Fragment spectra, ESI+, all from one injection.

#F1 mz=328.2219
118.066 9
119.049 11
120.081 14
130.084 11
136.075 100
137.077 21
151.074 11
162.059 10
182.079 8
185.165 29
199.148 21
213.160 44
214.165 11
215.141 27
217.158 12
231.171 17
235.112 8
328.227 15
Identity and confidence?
C16H30N3O4+; most likely C16H29N3O4 as [M+H]+. No structure assigned. A better scan would help confirm this. (p = 0.90). It comes off at 197 s.
Assigned peaks: m/z 328.227 C16H30N3O4+ precursor; m/z 231.171 C11H23N2O3+ loss of C5H7NO; m/z 217.158 C13H19N3+•; m/z 215.141 C13H17N3+•; m/z 213.160 C11H21N2O2+; m/z 199.148 C15H19+; m/z 185.165 C10H21N2O+; m/z 151.074 C7H9N3O+•; m/z 136.075 C8H10NO+; m/z 120.081 C8H10N+; m/z 119.049 C8H7O+; m/z 118.066 C8H8N+
Ranked candidates for C16H29N3O4 [M+H]+: Ile-Pro-Val, CCC(C)C(N)C(=O)N1CCCC1C(=O)NC(C(=O)O)C(C)C (13%); Leu-Pro-Val, CC(C)CC(N)C(=O)N1CCCC1C(=O)NC(C(=O)O)C(C)C (5%); Leu-Val-Pro, CC(C)CC(N)C(=O)NC(C(=O)N1CCCC1C(=O)O)C(C)C (3%); something else (79%)

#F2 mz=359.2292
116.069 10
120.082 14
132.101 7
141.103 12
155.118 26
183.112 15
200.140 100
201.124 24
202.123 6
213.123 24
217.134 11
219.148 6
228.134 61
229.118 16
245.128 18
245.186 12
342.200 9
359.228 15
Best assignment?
C16H31N4O5+; most likely C16H30N4O5 as [M+H]+. No structure assigned. Likely class: Polypeptides. (p = 0.90). It comes off at 207 s.
Assigned peaks: m/z 359.228 C16H31N4O5+ precursor; m/z 245.186 C12H25N2O3+; m/z 245.128 C14H17N2O2+; m/z 229.118 C10H17N2O4+; m/z 228.134 C10H18N3O3+; m/z 219.148 C13H19N2O+; m/z 217.134 C13H17N2O+; m/z 213.123 C10H17N2O3+; m/z 202.123 C13H16NO+; m/z 201.124 C9H17N2O3+; m/z 200.140 C9H18N3O2+; m/z 183.112 C9H15N2O2+; m/z 155.118 C8H15N2O+; m/z 141.103 C7H13N2O+; m/z 120.082 C8H10N+
Ranked candidates for C16H30N4O5 [M+H]+: Asn-Ile-Ile, CCC(C)C(NC(=O)C(NC(=O)C(N)CC(N)=O)C(C)CC)C(=O)O (7%); Asn-Leu-Leu, CC(C)CC(NC(=O)C(CC(C)C)NC(=O)C(N)CC(N)=O)C(=O)O (5%); something else (88%)

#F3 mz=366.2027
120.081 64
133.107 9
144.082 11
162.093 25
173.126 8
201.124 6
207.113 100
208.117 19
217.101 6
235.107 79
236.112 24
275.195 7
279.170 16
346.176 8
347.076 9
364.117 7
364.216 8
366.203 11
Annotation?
C18H28N3O5+; most likely C18H27N3O5 as [M+H]+. No structure assigned. Likely class: Polypeptides. (p = 0.95). It comes off at 221 s.
Assigned peaks: m/z 366.203 C18H28N3O5+ precursor; m/z 279.170 C15H23N2O3+ loss of C3H5NO2; m/z 235.107 C12H15N2O3+; m/z 217.101 C17H13+; m/z 207.113 C11H15N2O2+; m/z 201.124 C9H17N2O3+; m/z 120.081 C8H10N+
Ranked candidates for C18H27N3O5 [M+H]+: Ser-Phe-Leu, CC(C)CC(NC(=O)C(Cc1ccccc1)NC(=O)C(N)CO)C(=O)O (20%); Ser-Phe-Ile, CCC(C)C(NC(=O)C(Cc1ccccc1)NC(=O)C(N)CO)C(=O)O (14%); something else (66%)

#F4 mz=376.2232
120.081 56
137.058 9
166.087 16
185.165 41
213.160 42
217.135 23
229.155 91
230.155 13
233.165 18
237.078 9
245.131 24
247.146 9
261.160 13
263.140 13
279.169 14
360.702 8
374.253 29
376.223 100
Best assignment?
C20H30N3O4+; most likely C20H29N3O4 as [M+H]+. No structure assigned. (p = 0.80). It comes off at 225 s.
Assigned peaks: m/z 376.223 C20H30N3O4+ precursor; m/z 263.140 C14H19N2O3+; m/z 261.160 C15H21N2O2+; m/z 233.165 C14H21N2O+; m/z 230.155 C15H20NO+; m/z 229.155 C11H21N2O3+; m/z 217.135 C13H17N2O+; m/z 213.160 C11H21N2O2+; m/z 185.165 C10H21N2O+; m/z 166.087 C9H12NO2+; m/z 120.081 C8H10N+
Ranked candidates for C20H29N3O4 [M+H]+: Phe-Pro-Ile, CCC(C)C(NC(=O)C1CCCN1C(=O)C(N)Cc1ccccc1)C(=O)O (37%); CC(C)C(NC(=O)C1CCN(C(=O)C(N)Cc2ccccc2)CC1)C(=O)O (13%); something else (50%)

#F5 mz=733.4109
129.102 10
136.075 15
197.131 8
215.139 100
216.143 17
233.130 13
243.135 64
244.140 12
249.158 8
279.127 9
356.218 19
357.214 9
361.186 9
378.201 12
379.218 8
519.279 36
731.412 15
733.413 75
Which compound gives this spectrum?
C36H57N6O10+; most likely C36H56N6O10 as [M+H]+. No structure assigned. Likely class: Polypeptides. (p = 0.86). It comes off at 237 s.
Assigned peaks: m/z 356.218 C17H30N3O5+; m/z 233.130 C13H17N2O2+; m/z 215.139 C10H19N2O3+; m/z 136.075 C8H10NO+; m/z 129.102 C6H13N2O+

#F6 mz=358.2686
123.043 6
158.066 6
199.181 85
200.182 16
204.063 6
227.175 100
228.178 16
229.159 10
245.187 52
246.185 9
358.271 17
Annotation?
C18H36N3O4+; most likely C18H35N3O4 as [M+H]+. No structure assigned. (p = 0.97). It comes off at 228 s.
Assigned peaks: m/z 358.271 C18H36N3O4+ precursor; m/z 246.185 C16H24NO+; m/z 245.187 C12H25N2O3+; m/z 229.159 C16H21O+; m/z 227.175 C12H23N2O2+; m/z 199.181 C11H23N2O+
Ranked candidates for C18H35N3O4 [M+H]+: Leu-leu-leu, CC(C)CC(N)C(=O)NC(CC(C)C)C(=O)NC(CC(C)C)C(=O)O (17%); Ile-Ile-Ile, CCC(C)C(N)C(=O)NC(C(=O)NC(C(=O)O)C(C)CC)C(C)CC (3%); something else (80%)

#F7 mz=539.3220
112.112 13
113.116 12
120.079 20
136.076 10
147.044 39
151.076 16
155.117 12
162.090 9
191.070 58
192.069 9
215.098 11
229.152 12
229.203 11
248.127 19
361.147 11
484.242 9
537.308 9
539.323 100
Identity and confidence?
C30H43N4O5+; most likely C30H42N4O5 as [M+H]+. No structure assigned. A better scan would help confirm this. (p = 0.90). It comes off at 207 s.
Assigned peaks: m/z 539.323 C30H43N4O5+ precursor; m/z 248.127 C14H18NO3+; m/z 229.203 C11H25N4O+; m/z 192.069 C13H8N2+•; m/z 191.070 C11H11O3+; m/z 151.076 C9H11O2+; m/z 147.044 C9H7O2+; m/z 136.076 C8H10NO+; m/z 112.112 C7H14N+
Ranked candidates for C30H42N4O5 [M+H]+: COc1ccc(C=CC(=O)N2CCCCNCCCNC(c3ccc(O)cc3)CC(=O)NCCC2)cc1OC (in silico) (11%); something else (89%)

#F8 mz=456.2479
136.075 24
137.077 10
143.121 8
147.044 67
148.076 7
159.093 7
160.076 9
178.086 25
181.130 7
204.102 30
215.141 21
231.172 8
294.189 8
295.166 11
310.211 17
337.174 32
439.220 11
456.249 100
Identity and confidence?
Ion formula probably C25H34N3O5+. (p = 0.52). It comes off at 211 s.
Assigned peaks: m/z 456.249 C25H34N3O5+ precursor; m/z 439.220 C25H31N2O5+ loss of NH3; m/z 337.174 C17H25N2O5+; m/z 310.211 C16H28N3O3+; m/z 295.166 C15H23N2O4+; m/z 231.172 C11H23N2O3+; m/z 215.141 C13H17N3+•; m/z 204.102 C12H14NO2+; m/z 178.086 C10H12NO2+; m/z 160.076 C10H10NO+; m/z 148.076 C9H10NO+; m/z 147.044 C9H7O2+; m/z 136.075 C8H10NO+

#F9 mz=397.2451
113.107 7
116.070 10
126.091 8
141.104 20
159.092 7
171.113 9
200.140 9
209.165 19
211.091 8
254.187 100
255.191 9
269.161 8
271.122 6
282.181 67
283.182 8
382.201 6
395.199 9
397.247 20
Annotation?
Ion formula probably C19H33N4O5+. (p = 0.52). It comes off at 236 s.
Assigned peaks: m/z 397.247 C19H33N4O5+ precursor; m/z 282.181 C14H24N3O3+; m/z 269.161 C12H21N4O3+; m/z 254.187 C13H24N3O2+; m/z 209.165 C12H21N2O+; m/z 200.140 C9H18N3O2+; m/z 171.113 C8H15N2O2+; m/z 159.092 C10H11N2+; m/z 126.091 C7H12NO+; m/z 116.070 C5H10NO2+; m/z 113.107 C6H13N2+
Ranked candidates for C19H32N4O5 [M+H]+: CC(C)CNC(=O)C1NC1C(=O)NC(CC(C)C)C(=O)N1CCCC1C(=O)O (8%); CCC(C)C(NC(=O)C1NC1C(=O)NCC(C)C)C(=O)N1CCCC1C(=O)O (7%); CC(C)CC(NC(=O)C1CCCN1C(=O)C(C)N)C(=O)N1CCCC1C(=O)O (in silico) (4%); something else (81%)

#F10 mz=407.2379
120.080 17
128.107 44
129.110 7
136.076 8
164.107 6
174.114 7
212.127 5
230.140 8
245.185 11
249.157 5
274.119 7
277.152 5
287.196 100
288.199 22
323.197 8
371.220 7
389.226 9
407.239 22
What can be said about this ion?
Formula candidates: C18H35N2O8+, score 0.29. Neutral losses: C6H10O5 to 245.185. By mass alone: 174.114 C8H16NO3+, 128.107 C7H14NO+, 120.080 C8H10N+. Often a marker: 120.080 (phenylalanine immonium); isomers are possible. It comes off at 225 s.

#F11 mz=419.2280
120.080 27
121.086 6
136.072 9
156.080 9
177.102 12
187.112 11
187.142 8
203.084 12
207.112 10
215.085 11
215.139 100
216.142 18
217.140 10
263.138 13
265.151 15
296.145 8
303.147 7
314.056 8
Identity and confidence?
C21H31N4O5+; most likely C21H30N4O5 as [M+H]+. No structure assigned. A better scan would help confirm this. (p = 0.70). It comes off at 218 s.
Assigned peaks: m/z 265.151 C9H21N4O5+; m/z 263.138 C14H19N2O3+; m/z 215.139 C10H19N2O3+; m/z 215.085 C17H11+; m/z 207.112 C11H15N2O2+; m/z 187.112 C13H15O+; m/z 177.102 C10H13N2O+; m/z 156.080 C11H10N+; m/z 136.072 C3H10N3O3+

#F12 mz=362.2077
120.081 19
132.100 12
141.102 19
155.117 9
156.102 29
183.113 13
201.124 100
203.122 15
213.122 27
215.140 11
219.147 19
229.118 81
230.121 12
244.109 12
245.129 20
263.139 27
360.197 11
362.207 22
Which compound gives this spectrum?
Formula candidates: C19H28N3O4+, score 0.30. By mass alone: 120.081 C8H10N+. Often a marker: 120.081 (phenylalanine immonium); isomers are possible. It comes off at 210 s.

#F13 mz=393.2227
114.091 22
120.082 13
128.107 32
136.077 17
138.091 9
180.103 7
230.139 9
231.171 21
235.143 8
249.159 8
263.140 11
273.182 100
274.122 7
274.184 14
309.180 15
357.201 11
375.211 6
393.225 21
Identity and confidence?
Formula candidates: C17H33N2O8+, score 0.57. The first would be C17H32N2O8 as [M+H]+. If C17H33N2O8+: fragments: 375.211 C17H31N2O7+, 357.201 C17H29N2O6+, 309.180 C16H25N2O4+, 273.182 C13H25N2O4+, 263.140 C14H19N2O3+, 249.159 C14H21N2O2+, 231.171 C11H23N2O3+, 230.139 C11H20NO4+, 138.091 C8H12NO+, 128.107 C7H14NO+, 114.091 C6H12NO+. Neutral losses: 2 H2O to 357.201, C6H10O5 to 231.171. It comes off at 209 s.

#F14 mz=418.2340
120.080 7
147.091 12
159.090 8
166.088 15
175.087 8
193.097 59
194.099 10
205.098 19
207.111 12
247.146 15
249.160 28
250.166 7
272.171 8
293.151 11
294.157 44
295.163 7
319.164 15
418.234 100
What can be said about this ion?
By mass alone: 147.091 C9H11N2+, 120.080 C8H10N+. It comes off at 236 s.

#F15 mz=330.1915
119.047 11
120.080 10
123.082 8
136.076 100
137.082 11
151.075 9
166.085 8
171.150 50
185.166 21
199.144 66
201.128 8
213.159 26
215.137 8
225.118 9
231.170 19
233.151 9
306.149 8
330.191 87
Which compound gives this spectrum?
By mass alone: 171.150 C9H19N2O+, 136.076 C8H10NO+. Often a marker: 136.076 (tyrosine immonium); isomers are possible. It comes off at 198 s.

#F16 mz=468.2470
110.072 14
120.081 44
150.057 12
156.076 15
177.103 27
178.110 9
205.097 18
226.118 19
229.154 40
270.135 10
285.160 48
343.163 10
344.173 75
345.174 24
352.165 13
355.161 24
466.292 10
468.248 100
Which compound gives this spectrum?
By mass alone: 156.076 C6H10N3O2+, 120.081 C8H10N+. Often a marker: 120.081 (phenylalanine immonium); isomers are possible. It comes off at 249 s.

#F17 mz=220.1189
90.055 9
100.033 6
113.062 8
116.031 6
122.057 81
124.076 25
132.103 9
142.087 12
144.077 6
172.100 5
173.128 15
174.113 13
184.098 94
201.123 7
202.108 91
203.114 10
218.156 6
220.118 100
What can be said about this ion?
Likely pantothenic acid, CC(C)(CO)C(O)C(=O)NCCC(=O)O (C9H17NO5, [M+H]+). Likely class: Organooxygen compounds. (p = 0.85). It comes off at 32 s.
Assigned peaks: m/z 220.118 C9H18NO5+ precursor; m/z 202.108 C9H16NO4+ loss of H2O; m/z 184.098 C9H14NO3+ loss of 2 H2O; m/z 174.113 C8H16NO3+ loss of CH2O2; m/z 142.087 C7H12NO2+ loss of C2H6O3; m/z 132.103 C6H14NO2+ loss of C3H4O3; m/z 124.076 C7H10NO+ loss of C2H8O4; m/z 90.055 C3H8NO2+
Ranked candidates for C9H17NO5 [M+H]+: pantothenic acid, CC(C)(CO)C(O)C(=O)NCCC(=O)O (85%); something else (15%)

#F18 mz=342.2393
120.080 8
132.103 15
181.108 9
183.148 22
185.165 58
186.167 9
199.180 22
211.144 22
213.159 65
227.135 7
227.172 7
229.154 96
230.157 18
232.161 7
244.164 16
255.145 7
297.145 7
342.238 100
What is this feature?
[M+H]+ of C17H31N3O4; a weak lead is diprotin A, CCC(C)C(N)C(=O)N1CCCC1C(=O)NC(C(=O)O)C(C)CC or something close to it. Likely class: Carboxylic acids and derivatives. (p = 0.59). It comes off at 212 s.
Assigned peaks: m/z 342.238 C17H32N3O4+ precursor; m/z 229.154 C11H21N2O3+; m/z 213.159 C11H21N2O2+; m/z 211.144 C11H19N2O2+; m/z 199.180 C11H23N2O+; m/z 185.165 C10H21N2O+; m/z 132.103 C6H14NO2+; m/z 120.080 C8H10N+
Ranked candidates for C17H31N3O4 [M+H]+: diprotin A, CCC(C)C(N)C(=O)N1CCCC1C(=O)NC(C(=O)O)C(C)CC (15%); something else (85%)

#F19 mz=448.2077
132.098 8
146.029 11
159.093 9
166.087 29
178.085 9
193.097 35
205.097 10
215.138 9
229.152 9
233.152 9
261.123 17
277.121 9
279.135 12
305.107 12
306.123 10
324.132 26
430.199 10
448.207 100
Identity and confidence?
Neutral losses: H2O to 430.199. It comes off at 221 s.

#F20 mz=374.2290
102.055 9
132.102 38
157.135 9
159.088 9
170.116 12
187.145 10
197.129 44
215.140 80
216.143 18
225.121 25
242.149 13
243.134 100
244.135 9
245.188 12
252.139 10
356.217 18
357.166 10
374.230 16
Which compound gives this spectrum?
C17H32N3O6+; most likely C17H31N3O6 as [M+H]+. No structure assigned. (p = 0.76). It comes off at 210 s.
Assigned peaks: m/z 374.230 C17H32N3O6+ precursor; m/z 356.217 C17H30N3O5+ loss of H2O; m/z 245.188 C12H25N2O3+; m/z 243.134 C11H19N2O4+; m/z 242.149 C11H20N3O3+; m/z 215.140 C10H19N2O3+; m/z 197.129 C10H17N2O2+; m/z 187.145 C9H19N2O2+; m/z 132.102 C6H14NO2+; m/z 102.055 C4H8NO2+
Ranked candidates for C17H31N3O6 [M+H]+: Leu-Glu-Leu, CC(C)CC(N)C(=O)NC(CCC(=O)O)C(=O)NC(CC(C)C)C(=O)O (8%); Glu-Ile-Leu, CCC(C)C(NC(=O)C(N)CCC(=O)O)C(=O)NC(CC(C)C)C(=O)O (7%); CC(C)CC(NC(=O)C(CC(C)C)NC(=O)CCC(N)C(=O)O)C(=O)O (6%); Glu-Leu-Leu, CC(C)CC(NC(=O)C(CC(C)C)NC(=O)C(N)CCC(=O)O)C(=O)O (6%); something else (73%)

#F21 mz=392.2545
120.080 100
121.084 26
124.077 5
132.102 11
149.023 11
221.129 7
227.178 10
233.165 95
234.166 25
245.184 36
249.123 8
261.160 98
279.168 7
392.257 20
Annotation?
[M+H]+ of C21H33N3O4; a weak lead is Phe-Leu-Leu, CC(C)CC(NC(=O)C(CC(C)C)NC(=O)C(N)Cc1ccccc1)C(=O)O or something close to it. Likely class: Polypeptides. (p = 0.53). It comes off at 245 s.
Assigned peaks: m/z 392.257 C21H34N3O4+ precursor; m/z 261.160 C15H21N2O2+; m/z 249.123 C13H17N2O3+; m/z 233.165 C14H21N2O+; m/z 221.129 C12H17N2O2+; m/z 149.023 C8H5O3+; m/z 132.102 C6H14NO2+; m/z 124.077 C7H10NO+; m/z 120.080 C8H10N+
Ranked candidates for C21H33N3O4 [M+H]+: Phe-Leu-Leu, CC(C)CC(NC(=O)C(CC(C)C)NC(=O)C(N)Cc1ccccc1)C(=O)O (34%); Phe-Leu-Ile, CCC(C)C(NC(=O)C(CC(C)C)NC(=O)C(N)Cc1ccccc1)C(=O)O (14%); Phe-Ile-Leu, CCC(C)C(NC(=O)C(N)Cc1ccccc1)C(=O)NC(CC(C)C)C(=O)O (8%); Phe-Ile-Ile, CCC(C)C(NC(=O)C(NC(=O)C(N)Cc1ccccc1)C(C)CC)C(=O)O (5%); something else (39%)

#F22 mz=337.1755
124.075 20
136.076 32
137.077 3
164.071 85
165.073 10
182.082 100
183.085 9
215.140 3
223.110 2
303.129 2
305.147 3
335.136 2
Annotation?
Ion formula probably C17H25N2O5+. This ion alone may not settle the call. (p = 0.62). It comes off at 238 s.
Assigned peaks: m/z 182.082 C9H12NO3+; m/z 164.071 C9H10NO2+; m/z 136.076 C8H10NO+; m/z 124.075 C7H10NO+

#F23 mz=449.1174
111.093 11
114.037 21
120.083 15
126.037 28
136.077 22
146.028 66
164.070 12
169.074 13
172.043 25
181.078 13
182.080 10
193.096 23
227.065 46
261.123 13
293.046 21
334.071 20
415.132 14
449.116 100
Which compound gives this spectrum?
Neutral losses: H2S to 415.132. By mass alone: 111.093 C6H11N2+. It comes off at 219 s.

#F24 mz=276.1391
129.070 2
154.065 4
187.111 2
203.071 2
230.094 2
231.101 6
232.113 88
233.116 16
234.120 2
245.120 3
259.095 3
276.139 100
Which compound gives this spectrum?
Formula candidates: C19H18NO+, score 0.93. The first would be C19H17NO as [M+H]+. If C19H18NO+: peaks explained: 232.113 C17H14N+, 154.065 C11H8N+. It comes off at 244 s.

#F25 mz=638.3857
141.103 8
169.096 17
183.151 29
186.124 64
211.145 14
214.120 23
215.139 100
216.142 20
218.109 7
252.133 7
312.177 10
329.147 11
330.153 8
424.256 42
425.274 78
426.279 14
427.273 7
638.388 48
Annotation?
C30H52N7O8+; most likely C30H51N7O8 as [M+H]+. No structure assigned. (p = 0.90). It comes off at 228 s.
Assigned peaks: m/z 638.388 C30H52N7O8+ precursor; m/z 424.256 C20H34N5O5+; m/z 215.139 C10H19N2O3+; m/z 214.120 C9H16N3O3+; m/z 211.145 C11H19N2O2+; m/z 186.124 C8H16N3O2+; m/z 169.096 C6H11N5O+•; m/z 141.103 C7H13N2O+

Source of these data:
Source: Homo sapiens
Instrument: maXis
Study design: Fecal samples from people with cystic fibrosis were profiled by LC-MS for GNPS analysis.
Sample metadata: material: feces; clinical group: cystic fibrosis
Project: CF Fecal study
